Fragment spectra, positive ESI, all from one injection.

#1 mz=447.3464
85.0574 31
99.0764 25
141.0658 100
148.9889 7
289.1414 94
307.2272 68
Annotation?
Tentative composition C28H47O4+. This scan alone may not settle the call. Some main peaks are unassigned, so the spectrum may be mixed. It comes off at 2693 s.

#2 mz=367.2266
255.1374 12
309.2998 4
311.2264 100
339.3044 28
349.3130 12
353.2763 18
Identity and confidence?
Ion formula C24H31O3+; adduct and structure open. This scan alone may not settle the call. Some main peaks are unassigned, so the spectrum may be mixed. It comes off at 2671 s.

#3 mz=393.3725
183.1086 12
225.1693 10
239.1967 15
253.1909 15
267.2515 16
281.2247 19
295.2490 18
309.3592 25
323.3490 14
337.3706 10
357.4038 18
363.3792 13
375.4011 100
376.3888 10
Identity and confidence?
Tentative composition C26H49O2+. This scan alone may not settle the call. Some main peaks are unassigned, so the spectrum may be mixed. It comes off at 2690 s.

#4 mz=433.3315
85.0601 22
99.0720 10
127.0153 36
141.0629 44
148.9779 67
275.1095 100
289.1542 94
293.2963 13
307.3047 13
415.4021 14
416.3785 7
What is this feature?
Tentative composition C27H45O4+. This scan alone may not settle the call. Some main peaks are unassigned, so the spectrum may be mixed. It comes off at 2689 s.

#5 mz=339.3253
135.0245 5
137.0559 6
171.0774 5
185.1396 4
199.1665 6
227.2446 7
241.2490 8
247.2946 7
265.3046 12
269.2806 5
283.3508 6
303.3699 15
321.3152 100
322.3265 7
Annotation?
Likely the lipid FA 22:1 (C22H42O2, [M+H]+). Confidence 0.77. It comes off at 2674 s.
Annotated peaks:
321.3152 C22H41O+ (loss of H2O)

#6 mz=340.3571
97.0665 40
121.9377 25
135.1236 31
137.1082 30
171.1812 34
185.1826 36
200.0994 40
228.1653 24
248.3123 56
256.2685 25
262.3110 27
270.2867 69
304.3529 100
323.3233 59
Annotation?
Precursor loses C6H6 to 262.3110. It comes off at 2669 s.

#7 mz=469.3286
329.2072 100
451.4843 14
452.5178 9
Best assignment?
Tentative composition C28H46NaO4+. This ion alone may not settle the call. Confidence 0.77. It comes off at 2667 s.
Annotated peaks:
329.2072 C19H30NaO3+ (loss of C9H16O)

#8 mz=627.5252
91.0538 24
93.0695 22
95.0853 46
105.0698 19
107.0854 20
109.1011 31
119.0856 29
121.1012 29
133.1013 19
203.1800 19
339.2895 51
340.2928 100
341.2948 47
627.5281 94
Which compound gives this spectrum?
Small ions: 133.1013 C10H13+, 121.1012 C9H13+, 119.0856 C9H11+, 109.1011 C8H13+, 107.0854 C8H11+, 105.0698 C8H9+, 95.0853 C7H11+, 93.0695 C7H9+, 91.0538 C7H7+. It comes off at 2669 s.

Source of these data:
Source: Homo sapiens
Mass spectrometer: LTQ Orbitrap Velos
Method: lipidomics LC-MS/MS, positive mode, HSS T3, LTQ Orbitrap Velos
Time: 48 h
Material: primary lung fibroblasts
Treatment: mock infection (no virus)
Title: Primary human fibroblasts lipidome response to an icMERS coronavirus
